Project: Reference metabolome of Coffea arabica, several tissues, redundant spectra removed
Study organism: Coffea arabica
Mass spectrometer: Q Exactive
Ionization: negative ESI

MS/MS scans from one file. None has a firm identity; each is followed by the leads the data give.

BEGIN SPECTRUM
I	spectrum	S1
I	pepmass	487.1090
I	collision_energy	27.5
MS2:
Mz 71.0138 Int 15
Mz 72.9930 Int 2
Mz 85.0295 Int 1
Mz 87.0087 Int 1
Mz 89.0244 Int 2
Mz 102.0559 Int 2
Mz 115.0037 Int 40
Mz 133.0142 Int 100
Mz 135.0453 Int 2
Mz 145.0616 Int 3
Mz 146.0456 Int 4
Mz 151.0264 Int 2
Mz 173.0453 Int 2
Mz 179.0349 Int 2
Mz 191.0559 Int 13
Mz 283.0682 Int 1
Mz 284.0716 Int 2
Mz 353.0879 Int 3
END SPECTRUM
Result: Tentative composition C20H23O14-. Confidence 0.51.
Assigned peaks: 71.0138 = C3H3O2-; 115.0037 = C4H3O4-; 133.0142 = C4H5O5-; 191.0559 = C7H11O6-

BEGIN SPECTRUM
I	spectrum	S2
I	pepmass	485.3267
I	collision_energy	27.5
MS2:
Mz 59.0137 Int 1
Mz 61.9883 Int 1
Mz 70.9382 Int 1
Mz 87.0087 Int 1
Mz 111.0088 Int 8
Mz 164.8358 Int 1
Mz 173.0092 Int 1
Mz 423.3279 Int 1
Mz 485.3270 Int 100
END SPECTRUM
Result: Formula candidates: C30H45O5- 0.78. Under C30H45O5-: assigned ions: 423.3279 C29H43O2-, 111.0088 C5H3O3-, 87.0087 C3H3O3-, 59.0137 C2H3O2-.

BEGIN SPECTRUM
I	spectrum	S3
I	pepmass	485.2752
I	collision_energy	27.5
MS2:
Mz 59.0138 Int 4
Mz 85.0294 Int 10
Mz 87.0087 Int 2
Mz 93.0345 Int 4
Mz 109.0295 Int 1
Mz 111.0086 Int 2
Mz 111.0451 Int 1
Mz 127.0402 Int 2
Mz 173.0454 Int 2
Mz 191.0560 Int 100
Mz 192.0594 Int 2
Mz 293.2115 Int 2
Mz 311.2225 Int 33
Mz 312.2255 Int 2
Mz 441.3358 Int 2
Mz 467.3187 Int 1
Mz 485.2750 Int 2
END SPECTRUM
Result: C25H41O9-; most likely C25H42O9 as [M-H]-. No structure assigned. Confidence 0.90.
Assigned peaks: 85.0294 = C4H5O2-; 191.0560 = C7H11O6-; 311.2225 = C18H31O4-; 485.2750 = precursor

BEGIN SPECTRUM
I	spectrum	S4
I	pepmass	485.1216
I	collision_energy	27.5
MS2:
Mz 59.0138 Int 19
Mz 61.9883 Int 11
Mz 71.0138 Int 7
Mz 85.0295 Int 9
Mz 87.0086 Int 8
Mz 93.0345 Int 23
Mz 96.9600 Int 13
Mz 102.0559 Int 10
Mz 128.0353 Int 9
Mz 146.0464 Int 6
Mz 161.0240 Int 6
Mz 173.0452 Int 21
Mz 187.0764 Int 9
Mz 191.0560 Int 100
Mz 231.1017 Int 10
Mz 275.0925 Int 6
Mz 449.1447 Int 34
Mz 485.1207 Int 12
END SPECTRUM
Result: Tentative composition C22H26ClO10-. Confidence 0.63.
Assigned peaks: 59.0138 = C2H3O2-; 71.0138 = C3H3O2-; 85.0295 = C4H5O2-; 87.0086 = C3H3O3-; 93.0345 = C6H5O-; 161.0240 = C9H5O3-; 173.0452 = C7H9O5-; 187.0764 = C12H11O2-; 191.0560 = C7H11O6-; 275.0925 = C15H15O5-; 449.1447 = C22H25O10- (loss of HCl); 485.1207 = precursor

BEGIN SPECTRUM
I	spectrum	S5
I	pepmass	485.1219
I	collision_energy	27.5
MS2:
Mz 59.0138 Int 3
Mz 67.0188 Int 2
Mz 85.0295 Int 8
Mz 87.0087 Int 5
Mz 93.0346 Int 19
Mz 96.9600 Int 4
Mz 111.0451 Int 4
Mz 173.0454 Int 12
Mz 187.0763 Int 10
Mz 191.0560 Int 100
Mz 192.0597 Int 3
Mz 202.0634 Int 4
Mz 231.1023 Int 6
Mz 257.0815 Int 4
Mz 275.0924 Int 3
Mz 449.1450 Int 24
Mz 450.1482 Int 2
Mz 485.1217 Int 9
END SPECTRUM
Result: Tentative composition C22H26ClO10-. Confidence 0.63.
Assigned peaks: 85.0295 = C4H5O2-; 87.0087 = C3H3O3-; 93.0346 = C6H5O-; 173.0454 = C7H9O5-; 187.0763 = C12H11O2-; 191.0560 = C7H11O6-; 231.1023 = C14H15O3-; 449.1450 = C22H25O10- (loss of HCl); 485.1217 = precursor

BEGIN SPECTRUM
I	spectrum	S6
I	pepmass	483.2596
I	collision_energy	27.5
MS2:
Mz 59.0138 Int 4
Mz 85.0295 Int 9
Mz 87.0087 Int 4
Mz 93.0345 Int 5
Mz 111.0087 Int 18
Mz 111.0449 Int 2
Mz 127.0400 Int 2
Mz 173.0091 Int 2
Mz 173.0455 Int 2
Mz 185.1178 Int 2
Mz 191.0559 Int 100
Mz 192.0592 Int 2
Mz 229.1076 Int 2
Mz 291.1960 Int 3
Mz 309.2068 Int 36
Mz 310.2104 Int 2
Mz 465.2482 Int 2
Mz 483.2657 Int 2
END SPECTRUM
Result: C25H39O9-; most likely C25H40O9 as [M-H]-. No structure assigned. Confidence 0.89.
Assigned peaks: 59.0138 = C2H3O2-; 85.0295 = C4H5O2-; 93.0345 = C6H5O-; 111.0087 = C5H3O3-; 191.0559 = C7H11O6-; 309.2068 = C18H29O4-; 483.2657 = precursor

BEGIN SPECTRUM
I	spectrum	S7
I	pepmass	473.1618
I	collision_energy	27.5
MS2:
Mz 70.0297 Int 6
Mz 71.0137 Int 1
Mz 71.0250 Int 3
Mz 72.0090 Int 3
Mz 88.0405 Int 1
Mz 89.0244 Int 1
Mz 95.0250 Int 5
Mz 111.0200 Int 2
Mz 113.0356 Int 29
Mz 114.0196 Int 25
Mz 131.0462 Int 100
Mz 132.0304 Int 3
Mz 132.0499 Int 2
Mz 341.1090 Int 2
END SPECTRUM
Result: Small ions: 114.0196 C4H4NO3-, 113.0356 C4H5N2O2-, 95.0250 C4H3N2O-, 70.0297 C3H4NO-.

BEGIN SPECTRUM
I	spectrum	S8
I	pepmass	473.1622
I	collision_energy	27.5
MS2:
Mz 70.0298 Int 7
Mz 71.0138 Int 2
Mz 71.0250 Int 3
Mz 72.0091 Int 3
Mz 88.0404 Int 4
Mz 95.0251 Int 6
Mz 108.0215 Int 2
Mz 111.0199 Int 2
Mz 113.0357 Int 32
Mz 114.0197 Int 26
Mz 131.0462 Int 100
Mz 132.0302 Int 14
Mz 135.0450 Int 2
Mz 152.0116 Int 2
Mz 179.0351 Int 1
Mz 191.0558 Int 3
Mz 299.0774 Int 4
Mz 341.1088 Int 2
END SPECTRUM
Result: Small ions: 114.0197 C4H4NO3-, 113.0357 C4H5N2O2-, 95.0251 C4H3N2O-, 70.0298 C3H4NO-.

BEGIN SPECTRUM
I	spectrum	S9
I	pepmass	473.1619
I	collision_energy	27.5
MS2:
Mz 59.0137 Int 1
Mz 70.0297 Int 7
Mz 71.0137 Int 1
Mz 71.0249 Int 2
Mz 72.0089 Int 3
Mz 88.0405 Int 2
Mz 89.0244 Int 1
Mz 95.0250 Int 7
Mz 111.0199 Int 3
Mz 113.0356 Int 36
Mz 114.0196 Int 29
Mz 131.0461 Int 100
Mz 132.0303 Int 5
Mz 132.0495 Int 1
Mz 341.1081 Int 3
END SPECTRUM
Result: Small ions: 114.0196 C4H4NO3-, 113.0356 C4H5N2O2-, 95.0250 C4H3N2O-, 70.0297 C3H4NO-. Formula candidates: C29H21N4O3- 0.17.

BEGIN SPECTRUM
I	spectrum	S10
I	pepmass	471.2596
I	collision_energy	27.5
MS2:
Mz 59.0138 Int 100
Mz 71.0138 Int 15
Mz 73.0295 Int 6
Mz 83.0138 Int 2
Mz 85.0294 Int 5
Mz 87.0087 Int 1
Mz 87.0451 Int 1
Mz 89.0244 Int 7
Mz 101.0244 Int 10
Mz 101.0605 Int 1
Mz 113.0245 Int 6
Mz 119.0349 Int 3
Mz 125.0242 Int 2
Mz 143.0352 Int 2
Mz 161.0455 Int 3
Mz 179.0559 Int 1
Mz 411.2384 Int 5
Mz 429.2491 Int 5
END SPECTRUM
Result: C24H39O9-; most likely C24H40O9 as [M-H]-. No structure assigned. Confidence 0.87.
Assigned peaks: 59.0138 = C2H3O2-; 71.0138 = C3H3O2-; 73.0295 = C3H5O2-; 85.0294 = C4H5O2-; 89.0244 = C3H5O3-; 101.0244 = C4H5O3-; 113.0245 = C5H5O3-; 411.2384 = C22H35O7- (loss of C2H4O2); 429.2491 = C22H37O8- (loss of C2H2O)

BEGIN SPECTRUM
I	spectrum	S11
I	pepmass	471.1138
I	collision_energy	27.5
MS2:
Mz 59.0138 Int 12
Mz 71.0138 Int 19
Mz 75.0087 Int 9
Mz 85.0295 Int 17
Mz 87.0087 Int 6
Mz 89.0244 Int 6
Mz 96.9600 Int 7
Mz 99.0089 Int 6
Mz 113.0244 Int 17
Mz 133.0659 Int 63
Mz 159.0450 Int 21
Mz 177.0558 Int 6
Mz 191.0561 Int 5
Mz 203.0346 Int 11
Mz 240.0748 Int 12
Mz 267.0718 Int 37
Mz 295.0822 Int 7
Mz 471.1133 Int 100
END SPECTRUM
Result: Tentative composition C20H23O13-. Confidence 0.61.
Assigned peaks: 59.0138 = C2H3O2-; 71.0138 = C3H3O2-; 75.0087 = C2H3O3-; 85.0295 = C4H5O2-; 87.0087 = C3H3O3-; 89.0244 = C3H5O3-; 99.0089 = C4H3O3-; 113.0244 = C5H5O3-; 133.0659 = C9H9O-; 159.0450 = C10H7O2-; 177.0558 = C10H9O3-; 191.0561 = C7H11O6-; 203.0346 = C11H7O4-; 267.0718 = C9H15O9-; 295.0822 = C14H15O7-; 471.1133 = precursor

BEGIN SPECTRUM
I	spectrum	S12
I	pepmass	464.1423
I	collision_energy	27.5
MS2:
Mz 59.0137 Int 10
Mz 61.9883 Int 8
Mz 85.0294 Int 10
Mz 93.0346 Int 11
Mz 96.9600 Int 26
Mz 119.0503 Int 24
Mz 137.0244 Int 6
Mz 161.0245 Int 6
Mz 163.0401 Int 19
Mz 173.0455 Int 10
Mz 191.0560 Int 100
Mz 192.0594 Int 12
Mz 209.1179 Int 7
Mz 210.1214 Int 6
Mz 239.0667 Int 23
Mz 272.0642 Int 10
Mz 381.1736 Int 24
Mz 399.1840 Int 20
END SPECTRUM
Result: Small ions: 93.0346 C6H5O-, 85.0294 C4H5O2-, 59.0137 C2H3O2-.

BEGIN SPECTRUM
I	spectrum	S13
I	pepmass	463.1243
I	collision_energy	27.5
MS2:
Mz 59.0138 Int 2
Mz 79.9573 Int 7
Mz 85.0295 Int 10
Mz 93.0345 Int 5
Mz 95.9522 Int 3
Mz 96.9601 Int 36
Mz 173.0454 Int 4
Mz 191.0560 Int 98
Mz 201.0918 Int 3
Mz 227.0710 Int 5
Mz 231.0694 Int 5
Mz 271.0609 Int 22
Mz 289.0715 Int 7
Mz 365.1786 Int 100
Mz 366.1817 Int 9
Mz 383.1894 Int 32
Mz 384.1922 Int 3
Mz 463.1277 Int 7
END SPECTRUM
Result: Tentative composition C22H23O11-. Much of the strong signal is not assigned to this ion.

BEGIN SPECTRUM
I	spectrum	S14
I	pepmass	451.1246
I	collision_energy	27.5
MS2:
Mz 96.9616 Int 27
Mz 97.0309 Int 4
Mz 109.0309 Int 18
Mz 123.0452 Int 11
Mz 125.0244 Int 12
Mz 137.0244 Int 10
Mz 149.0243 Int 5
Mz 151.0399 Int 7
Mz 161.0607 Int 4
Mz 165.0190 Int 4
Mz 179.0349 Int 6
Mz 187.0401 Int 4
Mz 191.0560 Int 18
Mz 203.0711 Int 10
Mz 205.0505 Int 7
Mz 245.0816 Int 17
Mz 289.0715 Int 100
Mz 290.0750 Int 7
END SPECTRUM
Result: Tentatively Catechin 7-O-glucopyranoside, OCC1OC(Oc2cc(O)c3c(c2)OC(c2ccc(O)c(O)c2)C(O)C3)C(O)C(O)C1O or a related isomer (C21H24O11, [M-H]-). Likely class: Flavonoids. Confidence 0.52.
Assigned peaks: 123.0452 = C7H7O2-; 125.0244 = C6H5O3-; 137.0244 = C7H5O3-; 149.0243 = C8H5O3-; 151.0399 = C8H7O3-; 161.0607 = C10H9O2-; 165.0190 = C8H5O4-; 179.0349 = C9H7O4-; 187.0401 = C11H7O3-; 191.0560 = C7H11O6-; 203.0711 = C12H11O3-; 205.0505 = C11H9O4-; 245.0816 = C14H13O4-; 289.0715 = C15H13O6-
Candidates for C21H24O11 [M-H]-, with the chance of each: Catechin 7-O-glucopyranoside, OCC1OC(Oc2cc(O)c3c(c2)OC(c2ccc(O)c(O)c2)C(O)C3)C(O)C(O)C1O (0.38); Catechin-5-O-glucoside, OCC1OC(Oc2cc(O)cc3c2CC(O)C(c2ccc(O)c(O)c2)O3)C(O)C(O)C1O (0.14); other (0.48)

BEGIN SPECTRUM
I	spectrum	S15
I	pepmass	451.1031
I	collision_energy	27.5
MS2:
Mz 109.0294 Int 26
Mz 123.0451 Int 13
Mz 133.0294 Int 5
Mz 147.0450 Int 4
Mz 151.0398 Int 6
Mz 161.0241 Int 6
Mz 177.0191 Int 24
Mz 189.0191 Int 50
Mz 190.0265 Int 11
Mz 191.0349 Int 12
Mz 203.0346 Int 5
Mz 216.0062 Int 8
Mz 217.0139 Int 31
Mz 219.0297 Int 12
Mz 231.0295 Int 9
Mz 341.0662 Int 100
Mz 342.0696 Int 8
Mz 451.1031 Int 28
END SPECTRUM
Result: C24H19O9-; most likely C24H20O9 as [M-H]-. No structure assigned. Likely class: Flavonoids. Confidence 1.00.
Assigned peaks: 109.0294 = C6H5O2-; 123.0451 = C7H7O2-; 133.0294 = C8H5O2-; 147.0450 = C9H7O2-; 151.0398 = C8H7O3-; 161.0241 = C9H5O3-; 177.0191 = C9H5O4-; 190.0265 = C10H6O4-•; 191.0349 = C10H7O4-; 203.0346 = C11H7O4-; 219.0297 = C11H7O5-; 231.0295 = C12H7O5-; 341.0662 = C18H13O7-; 451.1031 = precursor
Candidates for C24H20O9 [M-H]-, with the chance of each: Cinchonain-Ib, O=C1CC(c2ccc(O)c(O)c2)c2c(cc(O)c3c2OC(c2ccc(O)c(O)c2)C(O)C3)O1 (0.30); cinchonain Id, O=C1CC(c2ccc(O)c(O)c2)c2c(O)cc3c(c2O1)CC(O)C(c1ccc(O)c(O)c1)O3 (0.21); O=C1CC(c2ccc(O)c(O)c2)c2c(cc3c(c2O)CC(O)C(c2ccc(O)c(O)c2)O3)O1 (0.05); other (0.44)

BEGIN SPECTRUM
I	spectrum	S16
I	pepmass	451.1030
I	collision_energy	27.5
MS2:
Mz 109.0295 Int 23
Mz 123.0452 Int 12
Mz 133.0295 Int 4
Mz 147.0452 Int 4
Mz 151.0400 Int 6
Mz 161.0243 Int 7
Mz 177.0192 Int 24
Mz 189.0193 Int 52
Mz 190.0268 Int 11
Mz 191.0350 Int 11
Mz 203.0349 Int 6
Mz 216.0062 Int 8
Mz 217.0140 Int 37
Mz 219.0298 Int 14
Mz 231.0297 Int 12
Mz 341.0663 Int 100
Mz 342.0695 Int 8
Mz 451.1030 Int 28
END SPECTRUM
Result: C24H19O9-; most likely C24H20O9 as [M-H]-. No structure assigned. Likely class: Flavonoids. Confidence 1.00.
Assigned peaks: 109.0295 = C6H5O2-; 123.0452 = C7H7O2-; 151.0400 = C8H7O3-; 161.0243 = C9H5O3-; 177.0192 = C9H5O4-; 190.0268 = C10H6O4-•; 191.0350 = C10H7O4-; 203.0349 = C11H7O4-; 219.0298 = C11H7O5-; 231.0297 = C12H7O5-; 341.0663 = C18H13O7-; 451.1030 = precursor
Candidates for C24H20O9 [M-H]-, with the chance of each: Cinchonain-Ib, O=C1CC(c2ccc(O)c(O)c2)c2c(cc(O)c3c2OC(c2ccc(O)c(O)c2)C(O)C3)O1 (0.30); cinchonain Id, O=C1CC(c2ccc(O)c(O)c2)c2c(O)cc3c(c2O1)CC(O)C(c1ccc(O)c(O)c1)O3 (0.21); O=C1CC(c2ccc(O)c(O)c2)c2c(cc3c(c2O)CC(O)C(c2ccc(O)c(O)c2)O3)O1 (0.05); other (0.44)

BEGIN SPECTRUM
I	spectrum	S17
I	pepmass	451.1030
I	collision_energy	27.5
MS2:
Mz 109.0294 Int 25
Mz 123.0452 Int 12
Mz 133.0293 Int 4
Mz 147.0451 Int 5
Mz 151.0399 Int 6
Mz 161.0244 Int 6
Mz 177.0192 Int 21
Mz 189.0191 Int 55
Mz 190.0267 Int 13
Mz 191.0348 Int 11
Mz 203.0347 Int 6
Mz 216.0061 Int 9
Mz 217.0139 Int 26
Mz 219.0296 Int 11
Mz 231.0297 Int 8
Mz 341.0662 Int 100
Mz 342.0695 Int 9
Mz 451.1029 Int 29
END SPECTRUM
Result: C24H19O9-; most likely C24H20O9 as [M-H]-. No structure assigned. Likely class: Flavonoids. Confidence 1.00.
Assigned peaks: 109.0294 = C6H5O2-; 123.0452 = C7H7O2-; 133.0293 = C8H5O2-; 147.0451 = C9H7O2-; 151.0399 = C8H7O3-; 161.0244 = C9H5O3-; 177.0192 = C9H5O4-; 190.0267 = C10H6O4-•; 191.0348 = C10H7O4-; 203.0347 = C11H7O4-; 219.0296 = C11H7O5-; 231.0297 = C12H7O5-; 341.0662 = C18H13O7-; 451.1029 = precursor
Candidates for C24H20O9 [M-H]-, with the chance of each: Cinchonain-Ib, O=C1CC(c2ccc(O)c(O)c2)c2c(cc(O)c3c2OC(c2ccc(O)c(O)c2)C(O)C3)O1 (0.30); cinchonain Id, O=C1CC(c2ccc(O)c(O)c2)c2c(O)cc3c(c2O1)CC(O)C(c1ccc(O)c(O)c1)O3 (0.21); O=C1CC(c2ccc(O)c(O)c2)c2c(cc3c(c2O)CC(O)C(c2ccc(O)c(O)c2)O3)O1 (0.05); other (0.44)

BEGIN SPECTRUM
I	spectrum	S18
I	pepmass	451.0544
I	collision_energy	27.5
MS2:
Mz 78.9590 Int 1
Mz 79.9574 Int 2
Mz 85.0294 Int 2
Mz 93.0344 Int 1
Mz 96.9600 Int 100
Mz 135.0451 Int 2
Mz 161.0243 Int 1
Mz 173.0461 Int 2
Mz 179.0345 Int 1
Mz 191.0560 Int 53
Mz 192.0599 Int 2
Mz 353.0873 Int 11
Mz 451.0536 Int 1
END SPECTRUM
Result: Tentative composition C16H19O13S-. Confidence 0.70.
Assigned peaks: 96.9600 = HO4S-; 191.0560 = C7H11O6-; 353.0873 = C16H17O9- (loss of H2O4S); 451.0536 = precursor
Candidates for C16H20O13S [M-H]-, with the chance of each: O=C(CC(OS(=O)(=O)O)c1ccc(O)c(O)c1)OC1CC(O)(C(=O)O)CC(O)C1O (in silico) (0.11); other (0.89)

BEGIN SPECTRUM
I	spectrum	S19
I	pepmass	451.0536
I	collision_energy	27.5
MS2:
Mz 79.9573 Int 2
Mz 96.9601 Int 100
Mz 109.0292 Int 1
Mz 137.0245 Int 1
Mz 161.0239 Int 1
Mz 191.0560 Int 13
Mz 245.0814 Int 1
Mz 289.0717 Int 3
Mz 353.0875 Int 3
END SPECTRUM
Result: Tentative composition C16H19O13S-. Confidence 0.70.
Assigned peaks: 96.9601 = HO4S-; 191.0560 = C7H11O6-
Candidates for C16H20O13S [M-H]-, with the chance of each: O=C(CC(OS(=O)(=O)O)c1ccc(O)c(O)c1)OC1CC(O)(C(=O)O)CC(O)C1O (in silico) (0.11); other (0.89)

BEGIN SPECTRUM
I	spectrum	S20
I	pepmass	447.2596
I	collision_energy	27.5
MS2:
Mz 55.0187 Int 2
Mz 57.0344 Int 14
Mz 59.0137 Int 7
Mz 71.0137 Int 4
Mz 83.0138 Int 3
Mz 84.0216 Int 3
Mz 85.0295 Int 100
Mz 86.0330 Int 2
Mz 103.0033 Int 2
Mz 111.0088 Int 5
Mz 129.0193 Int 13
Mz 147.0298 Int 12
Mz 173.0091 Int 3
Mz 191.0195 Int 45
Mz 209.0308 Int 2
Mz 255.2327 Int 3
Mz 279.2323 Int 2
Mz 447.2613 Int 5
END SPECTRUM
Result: Small ions: 85.0295 C4H5O2-, 59.0137 C2H3O2-, 57.0344 C3H5O-.

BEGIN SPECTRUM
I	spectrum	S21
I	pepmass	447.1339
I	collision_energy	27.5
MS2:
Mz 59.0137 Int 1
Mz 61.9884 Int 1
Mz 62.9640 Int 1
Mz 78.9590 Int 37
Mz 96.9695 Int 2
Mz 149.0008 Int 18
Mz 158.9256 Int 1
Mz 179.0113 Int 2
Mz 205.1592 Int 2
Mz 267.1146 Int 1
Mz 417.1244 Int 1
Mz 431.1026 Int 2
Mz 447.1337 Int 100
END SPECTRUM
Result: Tentative composition C19H29O8P2-. Confidence 0.57.
Assigned peaks: 78.9590 = O3P-; 96.9695 = H2O4P-; 149.0008 = C4H6O4P-; 179.0113 = C5H8O5P-; 205.1592 = C14H21O-; 431.1026 = C18H25O8P2- (loss of CH4); 447.1337 = precursor
Candidates for C19H30O8P2 [M-H]-, with the chance of each: CC(C)(C)c1ccc(OP2(=O)OCC3(COP(=O)(O)OC3)CO2)c(C(C)(C)C)c1 (0.47); other (0.53)

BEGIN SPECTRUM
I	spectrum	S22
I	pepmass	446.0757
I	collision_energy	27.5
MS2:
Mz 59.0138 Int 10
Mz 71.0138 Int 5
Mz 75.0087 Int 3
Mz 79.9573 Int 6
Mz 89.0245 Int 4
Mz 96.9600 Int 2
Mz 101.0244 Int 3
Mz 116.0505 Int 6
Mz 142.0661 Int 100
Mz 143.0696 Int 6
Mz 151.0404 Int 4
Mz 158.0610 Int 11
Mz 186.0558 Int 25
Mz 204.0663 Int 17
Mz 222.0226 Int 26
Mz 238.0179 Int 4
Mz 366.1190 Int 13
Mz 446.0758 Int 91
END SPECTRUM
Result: Precursor loses SO3 to 366.1190. Small ions: 158.0610 C10H8NO-, 142.0661 C10H8N-, 116.0505 C8H6N-, 71.0138 C3H3O2-, 59.0138 C2H3O2-.

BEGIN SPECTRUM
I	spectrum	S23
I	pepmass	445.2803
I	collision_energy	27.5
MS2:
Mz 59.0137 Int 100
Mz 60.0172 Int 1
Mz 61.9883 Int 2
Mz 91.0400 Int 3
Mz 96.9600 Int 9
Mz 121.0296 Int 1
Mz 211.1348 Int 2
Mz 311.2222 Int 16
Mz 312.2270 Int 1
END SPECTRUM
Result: Tentative composition C23H41O8-. Confidence 0.73.
Assigned peaks: 59.0137 = C2H3O2-

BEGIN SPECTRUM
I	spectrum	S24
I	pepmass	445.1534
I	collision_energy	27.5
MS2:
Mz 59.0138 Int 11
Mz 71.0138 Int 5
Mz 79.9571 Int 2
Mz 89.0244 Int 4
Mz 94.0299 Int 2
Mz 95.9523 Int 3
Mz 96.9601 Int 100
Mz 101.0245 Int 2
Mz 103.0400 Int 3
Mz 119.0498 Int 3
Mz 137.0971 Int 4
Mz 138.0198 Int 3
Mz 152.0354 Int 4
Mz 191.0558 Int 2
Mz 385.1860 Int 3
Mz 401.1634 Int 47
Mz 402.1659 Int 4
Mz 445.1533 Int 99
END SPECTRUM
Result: Precursor loses CO2 to 401.1634. Small ions: 71.0138 C3H3O2-, 59.0138 C2H3O2-. Formula candidates: C20H29O9S- 0.28.

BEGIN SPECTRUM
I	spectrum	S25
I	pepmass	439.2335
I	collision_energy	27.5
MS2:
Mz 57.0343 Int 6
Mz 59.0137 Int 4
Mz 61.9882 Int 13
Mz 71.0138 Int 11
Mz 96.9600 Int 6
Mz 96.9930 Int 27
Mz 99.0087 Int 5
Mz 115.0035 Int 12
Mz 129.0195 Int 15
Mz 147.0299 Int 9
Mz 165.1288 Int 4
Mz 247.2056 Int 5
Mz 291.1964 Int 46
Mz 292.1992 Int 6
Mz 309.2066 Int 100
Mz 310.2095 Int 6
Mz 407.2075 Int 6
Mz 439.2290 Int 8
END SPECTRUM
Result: Ion formula C23H35O8-; adduct and structure open.
